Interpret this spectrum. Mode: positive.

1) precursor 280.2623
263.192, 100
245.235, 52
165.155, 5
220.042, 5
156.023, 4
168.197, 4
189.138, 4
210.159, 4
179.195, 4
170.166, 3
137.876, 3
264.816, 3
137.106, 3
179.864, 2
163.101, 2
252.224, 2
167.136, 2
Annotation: The ion is C18H34NO+. This scan alone may not settle the call. Much of the strong signal is not assigned to this ion. Eluted at 902 s.

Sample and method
Species: Mus musculus
MS platform: LTQ Orbitrap Velos
Material: brain cortex
Treatment: wild-type West Nile virus
Time: 4 days
Extract: MPLEx chloroform/methanol, lipid phase
Strain: C57BL/6J
Method: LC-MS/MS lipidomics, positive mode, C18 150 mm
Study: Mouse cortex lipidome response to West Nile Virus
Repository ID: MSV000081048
